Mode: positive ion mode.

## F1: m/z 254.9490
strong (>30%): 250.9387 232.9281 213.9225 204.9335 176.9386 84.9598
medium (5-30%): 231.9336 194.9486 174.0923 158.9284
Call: Likely inorganic or metal-containing ion. tR 1.1 min.

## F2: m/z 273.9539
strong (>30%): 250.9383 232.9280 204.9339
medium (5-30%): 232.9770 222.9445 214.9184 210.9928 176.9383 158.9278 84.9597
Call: Likely inorganic or metal-containing ion. tR 1.1 min.

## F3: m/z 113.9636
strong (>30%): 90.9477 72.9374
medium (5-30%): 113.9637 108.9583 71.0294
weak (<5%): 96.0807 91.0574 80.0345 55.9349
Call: Likely iron adduct ion: FeC2H4NO+. tR 1.1 min.

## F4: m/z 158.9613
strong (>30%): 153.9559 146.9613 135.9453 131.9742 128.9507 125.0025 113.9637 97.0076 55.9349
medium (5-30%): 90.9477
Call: Likely inorganic or metal-containing ion. tR 1.1 min.

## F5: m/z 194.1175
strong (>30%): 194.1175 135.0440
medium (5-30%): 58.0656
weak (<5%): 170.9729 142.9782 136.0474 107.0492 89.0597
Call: Tentatively (4-carboxyphenyl)methyl-trimethylazanium, C[N+](C)(C)Cc1ccc(C(=O)O)cc1 (C11H16NO2, [M]+). tR 1.1 min.
Chance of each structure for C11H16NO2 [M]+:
0.57 (4-carboxyphenyl)methyl-trimethylazanium, C[N+](C)(C)Cc1ccc(C(=O)O)cc1
0.06 (3-carboxyphenyl)methyl-trimethylazanium, C[N+](C)(C)Cc1cccc(C(=O)O)c1
0.37 none of these
Assigned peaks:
58.0656 C3H8N+
107.0492 C7H7O+ (C4H9NO lost)
135.0440 C8H7O2+ (C3H9N lost)
194.1175 C11H16NO2+ precursor

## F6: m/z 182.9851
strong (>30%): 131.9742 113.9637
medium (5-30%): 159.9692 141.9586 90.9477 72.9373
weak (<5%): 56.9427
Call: Likely inorganic or metal-containing ion. tR 1.1 min.

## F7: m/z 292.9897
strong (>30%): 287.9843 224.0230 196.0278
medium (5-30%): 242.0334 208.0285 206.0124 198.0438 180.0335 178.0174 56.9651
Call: Likely calcium adduct ion: CaC10H9N2O4S+. tR 1.1 min.

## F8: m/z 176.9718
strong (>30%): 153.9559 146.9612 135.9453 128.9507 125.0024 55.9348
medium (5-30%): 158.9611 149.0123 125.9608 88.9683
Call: Likely inorganic or metal-containing ion. tR 1.1 min.
